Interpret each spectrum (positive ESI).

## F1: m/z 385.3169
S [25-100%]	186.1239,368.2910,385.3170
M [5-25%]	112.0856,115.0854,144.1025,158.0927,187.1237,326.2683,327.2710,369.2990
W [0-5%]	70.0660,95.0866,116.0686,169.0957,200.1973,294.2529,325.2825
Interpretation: Likely Ethyl lauroyl arginate, CCCCCCCCCCCC(=O)NC(CCCN=C(N)N)C(=O)OCC or a close isomer (C20H40N4O3, [M+H]+). Class: Carboxylic acids and derivatives. Eluted at 6.2 min.
Peak assignments: 385.3170 precursor | 368.2910 C20H38N3O3+ | 326.2683 C19H36NO3+ | 294.2529 C17H32N3O+ | 187.1237 C12H15N2+ | 186.1239 C8H16N3O2+ | 158.0927 C6H12N3O2+ | 144.1025 C7H14NO2+
Candidates for C20H40N4O3 [M+H]+, with the chance of each: Ethyl lauroyl arginate, CCCCCCCCCCCC(=O)NC(CCCN=C(N)N)C(=O)OCC (0.79) | something else (0.21)

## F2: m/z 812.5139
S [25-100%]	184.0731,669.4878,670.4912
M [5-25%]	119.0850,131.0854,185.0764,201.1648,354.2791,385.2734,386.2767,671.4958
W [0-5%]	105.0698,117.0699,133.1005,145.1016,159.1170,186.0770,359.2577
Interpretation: Tentative composition C47H73NO8P+. What was isolated is the M+2 isotope of that ion. Eluted at 9.8 min.

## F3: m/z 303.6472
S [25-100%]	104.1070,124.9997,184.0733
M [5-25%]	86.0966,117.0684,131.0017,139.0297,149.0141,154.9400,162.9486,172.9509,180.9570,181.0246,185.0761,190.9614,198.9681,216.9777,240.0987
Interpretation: Low-mass fragments fit 86.0966 C5H12N+. Eluted at 6.8 min.

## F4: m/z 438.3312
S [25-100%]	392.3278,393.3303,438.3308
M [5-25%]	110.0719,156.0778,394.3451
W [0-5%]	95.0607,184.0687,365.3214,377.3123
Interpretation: Tentative composition C24H44N3O4+. Class: Carboxylic acids and derivatives. Eluted at 6.4 min.
Peak assignments: 438.3308 precursor | 392.3278 C23H42N3O2+ | 110.0719 C5H8N3+ | 95.0607 C5H7N2+
Candidates for C24H43N3O4 [M+H]+, with the chance of each: CCCCCCCCCCCCCCCCC(O)C(=O)NC(Cc1cnc[nH]1)C(=O)O (in silico) (0.15) | something else (0.85)

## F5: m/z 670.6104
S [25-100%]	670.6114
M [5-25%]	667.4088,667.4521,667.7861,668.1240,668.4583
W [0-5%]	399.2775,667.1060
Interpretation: The ion is C42H81NNaO3+. Another ion of the same compound would help confirm this. Eluted at 11.8 min.

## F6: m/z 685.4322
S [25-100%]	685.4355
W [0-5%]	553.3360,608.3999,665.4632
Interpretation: Tentative composition C42H63NaO4P+. Another ion of the same compound would help confirm this. Eluted at 11.8 min.

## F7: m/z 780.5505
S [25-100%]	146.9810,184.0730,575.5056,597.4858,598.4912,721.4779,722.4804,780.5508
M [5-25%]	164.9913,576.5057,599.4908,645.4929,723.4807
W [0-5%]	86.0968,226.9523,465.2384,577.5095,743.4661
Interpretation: A weak lead: PC 34:2, C42H80NO8P, [M+Na]+. Eluted at 13.1 min.
Peak assignments: 721.4779 C39H71NaO8P+ | 465.2384 C23H39NaO6P+ | 164.9913 C2H7NaO5P+ | 146.9810 C2H5NaO4P+ | 86.0968 C5H12N+

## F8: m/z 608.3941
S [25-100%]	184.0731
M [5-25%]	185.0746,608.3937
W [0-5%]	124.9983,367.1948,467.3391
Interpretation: Tentative composition C30H59NO9P+. Eluted at 8.0 min.

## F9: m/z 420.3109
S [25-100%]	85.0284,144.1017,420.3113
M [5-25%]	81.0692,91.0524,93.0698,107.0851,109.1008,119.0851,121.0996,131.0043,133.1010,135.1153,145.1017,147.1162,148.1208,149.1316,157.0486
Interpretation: The ion is C25H42NO4+. Class: Fatty Acyls. Eluted at 6.6 min.
Peak assignments: 420.3113 precursor | 157.0486 C7H9O4+ | 149.1316 C11H17+ | 147.1162 C11H15+ | 145.1017 C11H13+ | 144.1017 C7H14NO2+ | 133.1010 C10H13+ | 119.0851 C9H11+ | 109.1008 C8H13+ | 107.0851 C8H11+ | 93.0698 C7H9+ | 85.0284 C4H5O2+ | 81.0692 C6H9+

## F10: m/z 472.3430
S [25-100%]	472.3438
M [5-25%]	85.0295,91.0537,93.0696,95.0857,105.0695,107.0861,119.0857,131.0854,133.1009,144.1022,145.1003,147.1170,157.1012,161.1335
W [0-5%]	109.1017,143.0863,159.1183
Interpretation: The ion is C29H46NO4+. Eluted at 7.1 min.
Peak assignments: 472.3438 precursor | 157.1012 C12H13+ | 147.1170 C11H15+ | 145.1003 C11H13+ | 144.1022 C7H14NO2+ | 143.0863 C11H11+ | 133.1009 C10H13+ | 131.0854 C10H11+ | 119.0857 C9H11+ | 109.1017 C8H13+ | 107.0861 C8H11+ | 105.0695 C8H9+ | 95.0857 C7H11+ | 93.0696 C7H9+ | 91.0537 C7H7+

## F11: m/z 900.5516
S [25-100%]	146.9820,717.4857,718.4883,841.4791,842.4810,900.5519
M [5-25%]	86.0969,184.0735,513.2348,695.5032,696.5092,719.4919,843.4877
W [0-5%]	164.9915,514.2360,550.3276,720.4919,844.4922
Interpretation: Probably PC 44:12, C52H80NO8P, as [M+Na]+. Eluted at 10.2 min.
Peak assignments: 900.5519 precursor | 842.4810 C49H72NaO8P+• | 841.4791 C49H71NaO8P+ | 146.9820 C2H5NaO4P+ | 86.0969 C5H12N+

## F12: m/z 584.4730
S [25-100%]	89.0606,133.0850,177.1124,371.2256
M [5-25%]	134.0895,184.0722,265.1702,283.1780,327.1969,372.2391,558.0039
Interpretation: Tentatively CCCCCCCCCCCCCCOCCOCCOCCOCCOCCOCCOCCOCCO or a related isomer (C30H62O9, [M+NH4]+). Class: Organooxygen compounds. Eluted at 8.5 min.
Peak assignments: 371.2256 C16H35O9+ | 283.1780 C15H25NO4+• | 177.1124 C8H17O4+ | 133.0850 C6H13O3+ | 89.0606 C4H9O2+
Candidates for C30H62O9 [M+NH4]+, with the chance of each: CCCCCCCCCCCCCCOCCOCCOCCOCCOCCOCCOCCOCCO (0.58) | something else (0.42)

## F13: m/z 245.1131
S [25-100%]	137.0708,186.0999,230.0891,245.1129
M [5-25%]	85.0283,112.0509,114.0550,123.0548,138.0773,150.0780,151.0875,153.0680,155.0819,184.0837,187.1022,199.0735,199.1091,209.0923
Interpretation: [M+H]+ of C10H16N2O5, probably Palythine, COC1=C(NCC(=O)O)CC(O)(CO)CC1=N. Class: Carboxylic acids and derivatives. Eluted at 0.3 min.
Peak assignments: 245.1129 precursor | 230.0891 C9H14N2O5+• | 209.0923 C10H13N2O3+ | 155.0819 C7H11N2O2+ | 151.0875 C8H11N2O+ | 150.0780 C8H10N2O+• | 137.0708 C7H9N2O+ | 123.0548 C6H7N2O+ | 114.0550 C5H8NO2+ | 85.0283 C4H5O2+
Candidates for C10H16N2O5 [M+H]+, with the chance of each: Palythine, COC1=C(NCC(=O)O)CC(O)(CO)CC1=N (0.81) | something else (0.19)

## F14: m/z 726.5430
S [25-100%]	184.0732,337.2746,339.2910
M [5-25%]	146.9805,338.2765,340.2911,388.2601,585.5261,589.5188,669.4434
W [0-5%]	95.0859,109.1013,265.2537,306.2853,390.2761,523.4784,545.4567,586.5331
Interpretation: Tentative composition C41H77NO7P+. Eluted at 10.3 min.
Peak assignments: 589.5188 C38H69O4+ | 585.5261 C39H69O3+ | 390.2761 C20H41NO4P+ | 388.2601 C20H39NO4P+ | 339.2910 C21H39O3+ | 337.2746 C21H37O3+

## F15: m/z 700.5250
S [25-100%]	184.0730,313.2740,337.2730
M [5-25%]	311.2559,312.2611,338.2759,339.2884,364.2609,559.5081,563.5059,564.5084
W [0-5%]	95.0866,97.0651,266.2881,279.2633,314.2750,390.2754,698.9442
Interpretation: Tentative composition C39H75NO7P+. Eluted at 10.1 min.
Peak assignments: 563.5059 C36H67O4+ | 559.5081 C37H67O3+ | 364.2609 C18H39NO4P+ | 339.2884 C21H39O3+ | 337.2730 C21H37O3+ | 313.2740 C19H37O3+

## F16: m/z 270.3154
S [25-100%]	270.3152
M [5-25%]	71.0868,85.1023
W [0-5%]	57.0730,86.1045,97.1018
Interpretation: The ion is C18H40N+. Eluted at 7.9 min.

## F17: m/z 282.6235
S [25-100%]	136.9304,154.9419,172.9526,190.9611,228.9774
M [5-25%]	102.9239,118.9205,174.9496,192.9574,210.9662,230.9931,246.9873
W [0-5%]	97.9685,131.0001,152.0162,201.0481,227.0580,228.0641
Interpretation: Likely inorganic or metal-containing ion. Eluted at 6.8 min.

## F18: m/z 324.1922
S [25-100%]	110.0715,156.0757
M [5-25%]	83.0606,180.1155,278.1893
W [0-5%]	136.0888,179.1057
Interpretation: C16H26N3O4+; most likely C16H25N3O4 as [M+H]+. No structure assigned. Class: Carboxylic acids and derivatives. Eluted at 3.8 min.
Peak assignments: 110.0715 C5H8N3+ | 83.0606 C4H7N2+
Candidates for C16H25N3O4 [M+H]+, with the chance of each: CCC(=O)CCCCCCC(=O)NC(Cc1cnc[nH]1)C(=O)O (in silico) (0.12) | CCCCCCCC(=O)CC(=O)NC(Cc1cnc[nH]1)C(=O)O (in silico) (0.04) | O=C(CCCCCCCC1CO1)NC(Cc1cnc[nH]1)C(=O)O (in silico) (0.03) | something else (0.81)

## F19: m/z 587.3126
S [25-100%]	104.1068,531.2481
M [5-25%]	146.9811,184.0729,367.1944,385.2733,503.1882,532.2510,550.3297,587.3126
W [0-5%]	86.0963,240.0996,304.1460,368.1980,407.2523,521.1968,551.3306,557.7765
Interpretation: Neutral losses: C4H8 to 531.2481. Low-mass fragments fit 104.1068 C5H14NO+. Eluted at 6.8 min.

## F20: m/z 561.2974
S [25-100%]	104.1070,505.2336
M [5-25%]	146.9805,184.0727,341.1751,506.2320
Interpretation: Neutral losses: C4H8 to 505.2336. Low-mass fragments fit 104.1070 C5H14NO+. Eluted at 6.6 min.

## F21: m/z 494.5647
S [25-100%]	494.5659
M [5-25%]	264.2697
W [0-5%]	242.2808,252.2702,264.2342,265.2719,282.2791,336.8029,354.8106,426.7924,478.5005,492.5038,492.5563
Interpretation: Tentative composition C34H72N+. A better scan would help confirm this. Eluted at 10.8 min.

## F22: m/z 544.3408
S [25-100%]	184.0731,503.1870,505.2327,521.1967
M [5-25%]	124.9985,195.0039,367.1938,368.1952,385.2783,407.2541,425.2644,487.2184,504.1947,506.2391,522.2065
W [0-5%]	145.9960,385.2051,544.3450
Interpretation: The ion is C28H51NO7P+. Some main peaks are unassigned, so the spectrum may be mixed. Eluted at 6.8 min.

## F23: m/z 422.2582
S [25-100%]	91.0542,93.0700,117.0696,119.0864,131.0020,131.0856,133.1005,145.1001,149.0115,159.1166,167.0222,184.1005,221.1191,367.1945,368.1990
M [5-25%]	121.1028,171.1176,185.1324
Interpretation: Low-mass fragments fit 171.1176 C13H15+, 159.1166 C12H15+, 133.1005 C10H13+, 131.0856 C10H11+, 117.0696 C9H9+, 93.0700 C7H9+, 91.0542 C7H7+. Eluted at 8.1 min.

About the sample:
Source given for the study: food metagenome
MS platform: maXis
Preparation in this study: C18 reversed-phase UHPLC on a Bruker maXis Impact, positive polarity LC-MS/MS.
This injection: setting: food; rerun: yes; material: fish; method: maXis Impact C18 RP-UHPLC positive mode
Dataset: GFOP CMI workshop test data
